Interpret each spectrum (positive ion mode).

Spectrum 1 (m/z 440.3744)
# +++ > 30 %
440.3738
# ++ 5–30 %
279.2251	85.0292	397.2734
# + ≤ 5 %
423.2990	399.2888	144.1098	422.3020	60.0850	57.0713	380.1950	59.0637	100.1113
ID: Low-mass fragments fit 100.1113 C6H14N+, 85.0292 C4H5O2+. No confident formula. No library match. Retention time: 127 s.

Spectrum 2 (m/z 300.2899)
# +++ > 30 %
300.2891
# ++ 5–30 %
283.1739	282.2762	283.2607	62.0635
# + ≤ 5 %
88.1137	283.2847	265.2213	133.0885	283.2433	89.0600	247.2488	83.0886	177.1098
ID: Composition C18H38NO2+; not identified further. This scan alone may not settle the call. Retention time: 139 s.

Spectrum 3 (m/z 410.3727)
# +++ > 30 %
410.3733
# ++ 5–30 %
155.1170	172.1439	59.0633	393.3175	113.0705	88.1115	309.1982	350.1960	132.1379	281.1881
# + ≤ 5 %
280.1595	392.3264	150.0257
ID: Low-mass fragments fit 172.1439 C8H18N3O+, 132.1379 C7H18NO+, 113.0705 C5H9N2O+, 88.1115 C5H14N+. No confident formula. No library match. Retention time: 141 s.

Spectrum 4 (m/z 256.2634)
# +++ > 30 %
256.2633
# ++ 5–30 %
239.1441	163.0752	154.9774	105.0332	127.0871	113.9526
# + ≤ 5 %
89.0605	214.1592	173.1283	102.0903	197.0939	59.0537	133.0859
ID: Best ion formula, uncertain: C16H34NO+. Retention time: 142 s.

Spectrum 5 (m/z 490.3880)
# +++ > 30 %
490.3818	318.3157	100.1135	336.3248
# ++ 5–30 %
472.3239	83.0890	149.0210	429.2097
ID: Composition C30H52NO4+; not identified further. This scan alone may not settle the call. Retention time: 146 s.

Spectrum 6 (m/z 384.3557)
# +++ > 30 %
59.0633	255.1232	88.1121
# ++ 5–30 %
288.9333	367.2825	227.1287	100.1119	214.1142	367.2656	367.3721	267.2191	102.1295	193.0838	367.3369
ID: Low-mass fragments fit 100.1119 C6H14N+, 88.1121 C5H14N+. No confident formula. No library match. Retention time: 150 s.

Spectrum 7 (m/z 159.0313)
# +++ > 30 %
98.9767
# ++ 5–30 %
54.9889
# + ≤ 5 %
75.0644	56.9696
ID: Likely inorganic or metal-containing ion. Retention time: 158 s.

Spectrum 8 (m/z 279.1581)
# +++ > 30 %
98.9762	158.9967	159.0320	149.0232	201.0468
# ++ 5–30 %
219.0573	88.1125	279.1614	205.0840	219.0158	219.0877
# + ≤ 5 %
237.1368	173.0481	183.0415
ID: Reads as calcium adduct ion (CaC10H27N2O4+). Retention time: 158 s.

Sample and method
Species: Mus musculus
Study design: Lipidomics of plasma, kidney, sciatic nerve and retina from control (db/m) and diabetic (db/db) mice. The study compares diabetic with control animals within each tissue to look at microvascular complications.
Sample: material: sciatic nerve; enos background: +/+; health: diabetic; genotype: db/db
Data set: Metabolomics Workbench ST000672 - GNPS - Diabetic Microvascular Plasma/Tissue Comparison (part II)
